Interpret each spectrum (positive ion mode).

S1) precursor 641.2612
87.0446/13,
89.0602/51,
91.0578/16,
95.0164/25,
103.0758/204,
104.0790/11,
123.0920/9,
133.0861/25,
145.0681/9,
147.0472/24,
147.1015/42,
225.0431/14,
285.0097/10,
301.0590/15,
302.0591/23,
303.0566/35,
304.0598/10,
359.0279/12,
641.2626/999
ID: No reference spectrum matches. Candidate ion formulas, none certain: C29H46NaO12S+ 0.09. Small ions: 89.0602 C4H9O2+, 87.0446 C4H7O2+. Often a marker: 89.0602 (polyethylene glycol unit); isomers are possible. Retention 7.8 min.

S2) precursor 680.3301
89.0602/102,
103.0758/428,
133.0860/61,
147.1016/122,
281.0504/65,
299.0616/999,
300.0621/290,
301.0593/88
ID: Reads as siloxane background ion. Estimated probability 0.95. Retention 7.9 min.

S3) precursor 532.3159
87.0445/57 C4H7O2+,
89.0602/261 C4H9O2+,
91.0579/77,
95.0164/60,
103.0758/999 C5H11O2+,
104.0792/55,
123.0806/552 C8H11O+,
124.0840/88,
133.0860/170,
147.0471/65,
147.1015/289 C7H15O3+,
177.1121/57 C8H17O4+,
181.0712/80 C6H13O6+,
207.0867/153 C8H15O6+,
239.0948/110,
251.1126/56 C10H19O7+,
297.1231/109,
298.1264/41,
299.0620/68,
309.2785/375 C20H37O2+,
310.2818/72
ID: Ion formula probably C26H46NO10+. The call may need more than this one scan. Estimated probability 0.82. Retention 7.9 min.

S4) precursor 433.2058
83.0497/69 C5H7O+,
111.0443/157 C6H7O2+,
127.0755/45 C7H11O2+,
129.0547/41 C6H9O3+,
155.0702/999,
156.0736/102,
173.0808/208,
217.1069/150 C10H17O5+,
389.1804/78 C18H29O9+,
433.2066/296 C20H33O10+ precursor
ID: [M+H]+ of C20H32O10; best candidate, uncertain: 1,4,7,14,17,20-hexaoxacyclohexacosane-8,13,21,26-tetrone, O=C1CCCCC(=O)OCCOCCOC(=O)CCCCC(=O)OCCOCCO1. Estimated probability 0.67. Retention 8.0 min.
Ranked candidates for C20H32O10 [M+H]+: 1,4,7,14,17,20-hexaoxacyclohexacosane-8,13,21,26-tetrone, O=C1CCCCC(=O)OCCOCCOC(=O)CCCCC(=O)OCCOCCO1 67% | other 33%

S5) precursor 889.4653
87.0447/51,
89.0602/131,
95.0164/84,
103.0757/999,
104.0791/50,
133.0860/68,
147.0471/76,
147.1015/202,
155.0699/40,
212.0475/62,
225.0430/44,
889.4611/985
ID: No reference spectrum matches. No formula scored well. Small ions: 89.0602 C4H9O2+, 87.0447 C4H7O2+. Retention 8.1 min.

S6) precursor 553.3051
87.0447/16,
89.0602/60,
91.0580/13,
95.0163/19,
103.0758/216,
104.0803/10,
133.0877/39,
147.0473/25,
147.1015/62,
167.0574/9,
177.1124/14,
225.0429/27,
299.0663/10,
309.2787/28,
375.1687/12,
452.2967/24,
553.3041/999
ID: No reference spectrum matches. No formula scored well. Small ions: 89.0602 C4H9O2+, 87.0447 C4H7O2+. Often a marker: 89.0602 (polyethylene glycol unit); isomers are possible. Retention 8.1 min.

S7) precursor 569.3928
87.0448/12 C4H7O2+,
89.0602/61,
91.0581/16,
95.0164/22,
103.0758/203 C5H11O2+,
104.0792/10,
133.0859/33,
147.0473/31,
147.1016/49 C7H15O3+,
157.0836/19 C6H14NaO3+,
177.1121/11,
191.0734/10,
193.0976/17 C10H13N2O2+,
195.0503/11,
225.0431/16,
285.0097/12,
299.0622/17,
309.2786/23,
310.2822/10,
359.0284/13,
409.3199/22,
453.3087/235 C26H42N2NaO3+,
454.3121/83,
455.3161/11,
569.3926/999 C32H54N2NaO5+ precursor
ID: Ion formula probably C32H54N2NaO5+. Another ion of the same compound would help confirm this. Estimated probability 0.82. Retention 8.2 min.

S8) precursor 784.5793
87.0446/57 C4H7O2+,
89.0603/283 C4H9O2+,
95.0163/46,
103.0758/690 C5H11O2+,
133.0861/174,
147.0472/67,
147.1016/157 C7H15O3+,
177.1122/42 C8H17O4+,
184.0736/44,
309.2787/999 C20H37O2+,
310.2820/220
ID: Likely formula C40H78O13 ([M+NH4]+, ion C40H82NO13+). Estimated probability 0.80. Retention 8.2 min.
Ranked candidates for C40H78O13 [M+NH4]+: CCCCCCCCC=CCCCCCCCC(=O)OCCOCCOCCOCCOCCOCCOCCOCCOCCOCCOCCO (in silico) 11% | other 89%

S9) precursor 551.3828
89.0591/40,
103.0745/188 C5H11O2+,
281.2472/34,
387.3002/35,
405.3113/64,
407.3033/250 C25H40N2NaO+,
408.3066/82,
451.2929/846 C26H40N2NaO3+,
452.2966/300,
551.3823/999 C32H52N2NaO4+ precursor
ID: Ion formula probably C32H52N2NaO4+. Another ion of the same compound would help confirm this. Estimated probability 0.72. Retention 8.2 min.

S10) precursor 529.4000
81.0705/120 C6H9+,
83.0861/249 C6H11+,
89.0603/69,
95.0861/169 C7H11+,
97.1017/94 C7H13+,
103.0758/367 C5H11O2+,
109.1015/117 C8H13+,
119.0860/60 C9H11+,
121.1015/48 C9H13+,
123.0821/879 C8H11O+,
123.0930/174 C7H11N2+,
123.1183/61 C9H15+,
147.0489/50,
147.1018/56 C7H15O3+,
149.0710/363 C8H9N2O+,
167.0815/999 C8H11N2O2+,
168.0852/92,
175.0505/86 C9H7N2O2+,
193.0608/49 C9H9N2O3+,
245.2263/70 C18H29+,
263.2369/88 C18H31O+,
297.1233/271,
385.3215/152 C25H41N2O+,
386.3255/60,
411.2999/94 C26H39N2O2+,
419.1966/114,
429.3108/638 C26H41N2O3+,
430.3142/223
ID: Ion formula probably C32H53N2O4+. Estimated probability 0.89. Retention 8.2 min.

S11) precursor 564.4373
83.0862/63 C6H11+,
89.0602/52,
91.0579/46,
95.0860/41 C7H11+,
97.1027/53 C7H13+,
103.0758/222 C5H11O2+,
123.0918/57 C7H11N2+,
149.0709/328 C8H9N2O+,
167.0815/220 C8H11N2O2+,
175.0502/143 C9H7N2O2+,
207.1127/104 C11H15N2O2+,
231.1130/48 C13H15N2O2+,
245.1285/53 C14H17N2O2+,
323.2945/116 C21H39O2+,
413.3162/347,
414.3191/111,
431.3267/999 C26H43N2O3+,
432.3300/347,
471.3581/526 C29H47N2O3+,
472.3613/212
ID: Ion formula probably C32H58N3O5+. Another ion of the same compound would help confirm this. Estimated probability 0.54. Retention 8.2 min.

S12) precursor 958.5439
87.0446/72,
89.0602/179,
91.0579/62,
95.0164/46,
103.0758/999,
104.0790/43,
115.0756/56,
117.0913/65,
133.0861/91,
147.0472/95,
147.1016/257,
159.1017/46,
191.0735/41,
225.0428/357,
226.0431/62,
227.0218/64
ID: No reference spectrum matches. No formula scored well. Small ions: 89.0602 C4H9O2+, 87.0446 C4H7O2+. Often a marker: 89.0602 (polyethylene glycol unit); isomers are possible. Retention 8.3 min.

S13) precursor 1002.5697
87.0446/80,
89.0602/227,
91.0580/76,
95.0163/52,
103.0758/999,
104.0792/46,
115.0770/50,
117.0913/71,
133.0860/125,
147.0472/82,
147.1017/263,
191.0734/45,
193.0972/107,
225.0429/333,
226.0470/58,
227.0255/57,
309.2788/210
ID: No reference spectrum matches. No formula scored well. Small ions: 115.0770 C6H11O2+, 89.0602 C4H9O2+, 87.0446 C4H7O2+. Often a marker: 89.0602 (polyethylene glycol unit); isomers are possible. Retention 8.3 min.

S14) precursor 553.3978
409.3189/81 C25H42N2NaO+,
453.3086/999 C26H42N2NaO3+,
454.3119/370,
553.3975/978 C32H54N2NaO4+ precursor
ID: Likely formula C32H54N2O4 ([M+Na]+, ion C32H54N2NaO4+). Another ion of the same compound would help confirm this. Estimated probability 0.84. Retention 8.3 min.

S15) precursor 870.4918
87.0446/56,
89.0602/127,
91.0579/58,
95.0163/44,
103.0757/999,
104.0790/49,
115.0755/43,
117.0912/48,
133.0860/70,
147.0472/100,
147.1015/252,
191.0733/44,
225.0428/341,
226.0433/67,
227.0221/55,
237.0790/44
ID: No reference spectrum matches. No formula scored well. Small ions: 89.0602 C4H9O2+, 87.0446 C4H7O2+. Retention 8.3 min.

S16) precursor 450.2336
83.0497/46 C5H7O+,
111.0444/123 C6H7O2+,
129.0548/41 C6H9O3+,
155.0703/999,
156.0736/104,
173.0809/234,
217.1070/176 C10H17O5+,
389.1806/103 C18H29O9+,
433.2069/766 C20H33O10+,
434.2101/215
ID: [M+NH4]+ of C20H32O10, probably 1,4,7,14,17,20-hexaoxacyclohexacosane-8,13,21,26-tetrone, O=C1CCCCC(=O)OCCOCCOC(=O)CCCCC(=O)OCCOCCO1. Estimated probability 0.74. Retention 8.4 min.
Ranked candidates for C20H32O10 [M+NH4]+: 1,4,7,14,17,20-hexaoxacyclohexacosane-8,13,21,26-tetrone, O=C1CCCCC(=O)OCCOCCOC(=O)CCCCC(=O)OCCOCCO1 74% | other 26%

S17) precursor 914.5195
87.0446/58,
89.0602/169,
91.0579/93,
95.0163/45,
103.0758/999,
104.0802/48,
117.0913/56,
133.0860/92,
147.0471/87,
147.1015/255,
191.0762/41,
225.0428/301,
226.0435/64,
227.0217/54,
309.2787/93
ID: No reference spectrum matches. No formula scored well. Small ions: 89.0602 C4H9O2+, 87.0446 C4H7O2+. Often a marker: 89.0602 (polyethylene glycol unit); isomers are possible. Retention 8.4 min.

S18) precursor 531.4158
81.0704/62 C6H9+,
83.0861/169 C6H11+,
95.0860/60 C7H11+,
97.1016/52 C7H13+,
103.0757/104 C5H11O2+,
149.0709/240 C8H9N2O+,
167.0815/245 C8H11N2O2+,
175.0502/100 C9H7N2O2+,
307.2629/250,
413.3162/171 C26H41N2O2+,
414.3197/55,
431.3266/999 C26H43N2O3+,
432.3299/361
ID: Likely formula C32H54N2O4 ([M+H]+, ion C32H55N2O4+). Estimated probability 0.90. Retention 8.4 min.

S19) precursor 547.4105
81.0705/51 C6H9+,
83.0861/143 C6H11+,
95.0860/64 C7H11+,
97.1016/90 C7H13+,
103.0757/162 C5H11O2+,
111.1170/43 C8H15+,
117.0912/49 C6H13O2+,
121.1014/43 C9H13+,
123.0917/74 C7H11N2+,
135.1170/41 C10H15+,
147.1017/44 C7H15O3+,
149.0709/487 C8H9N2O+,
167.0814/375 C8H11N2O2+,
175.0502/132 C9H7N2O2+,
207.1127/264 C11H15N2O2+,
231.1127/54 C13H15N2O2+,
245.1284/65 C14H17N2O2+,
259.1437/44 C15H19N2O2+,
265.2520/43 C18H33O+,
323.2943/242 C21H39O2+,
324.2974/80,
387.3375/45 C25H43N2O+,
413.3160/343 C26H41N2O2+,
414.3190/103,
431.3266/999 C26H43N2O3+,
432.3299/243,
471.3579/294 C29H47N2O3+,
472.3611/127
ID: Ion formula probably C32H55N2O5+. Estimated probability 0.85. Retention 8.4 min.

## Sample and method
Organism: Homo sapiens
Acquired on: Q Exactive
Study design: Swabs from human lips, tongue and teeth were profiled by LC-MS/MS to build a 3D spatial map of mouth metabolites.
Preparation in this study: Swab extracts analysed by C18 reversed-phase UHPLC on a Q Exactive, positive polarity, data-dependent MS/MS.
Method: C18 RP-UHPLC, Q Exactive, positive mode
Material: mouth swab
Dataset: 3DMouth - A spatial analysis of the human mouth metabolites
Tags: Human, Swab, Mouth, Teeth
